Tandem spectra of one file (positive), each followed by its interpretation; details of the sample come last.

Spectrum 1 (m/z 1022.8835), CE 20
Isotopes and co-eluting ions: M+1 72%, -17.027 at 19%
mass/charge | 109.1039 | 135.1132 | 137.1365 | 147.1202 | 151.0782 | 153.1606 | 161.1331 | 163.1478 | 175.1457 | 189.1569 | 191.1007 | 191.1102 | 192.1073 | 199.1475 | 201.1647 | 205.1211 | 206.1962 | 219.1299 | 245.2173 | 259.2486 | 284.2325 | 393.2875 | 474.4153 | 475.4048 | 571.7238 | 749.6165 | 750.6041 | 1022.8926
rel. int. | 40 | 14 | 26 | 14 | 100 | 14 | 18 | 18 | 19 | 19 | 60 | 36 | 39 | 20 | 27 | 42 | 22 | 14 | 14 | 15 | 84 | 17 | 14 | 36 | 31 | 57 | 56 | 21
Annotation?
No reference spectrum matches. No formula scored well. Low-mass fragments fit 163.1478 C12H19+, 161.1331 C12H17+. RT 8.9 min.

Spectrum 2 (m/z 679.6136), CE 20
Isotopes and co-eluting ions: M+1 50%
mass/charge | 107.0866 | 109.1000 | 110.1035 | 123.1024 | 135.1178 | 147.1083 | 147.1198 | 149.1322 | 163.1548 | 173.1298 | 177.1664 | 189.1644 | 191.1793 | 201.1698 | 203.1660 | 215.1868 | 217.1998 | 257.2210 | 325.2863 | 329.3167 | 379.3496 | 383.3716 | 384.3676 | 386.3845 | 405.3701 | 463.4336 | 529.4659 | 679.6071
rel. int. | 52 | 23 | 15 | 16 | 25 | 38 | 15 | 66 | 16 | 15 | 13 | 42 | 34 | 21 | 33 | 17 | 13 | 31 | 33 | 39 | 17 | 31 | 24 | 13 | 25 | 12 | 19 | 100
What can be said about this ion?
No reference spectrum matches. No formula scored well. Low-mass fragments fit 163.1548 C6H19N4O+, 107.0866 C8H11+. RT 8.9 min.

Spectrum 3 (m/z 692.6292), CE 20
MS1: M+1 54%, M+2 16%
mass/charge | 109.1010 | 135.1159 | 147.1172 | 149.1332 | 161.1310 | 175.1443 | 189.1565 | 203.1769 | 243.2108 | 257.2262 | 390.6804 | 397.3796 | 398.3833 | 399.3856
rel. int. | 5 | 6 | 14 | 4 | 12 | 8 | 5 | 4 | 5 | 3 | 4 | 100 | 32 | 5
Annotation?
The ion is C47H82NO2+. A better scan would help confirm this. RT 8.9 min.

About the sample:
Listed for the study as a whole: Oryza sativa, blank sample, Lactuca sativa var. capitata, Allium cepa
Mass spectrometer: Waters Xevo G2 Q-Tof
Run details: tissue: leaf; organism: Laurus nobilis
Title: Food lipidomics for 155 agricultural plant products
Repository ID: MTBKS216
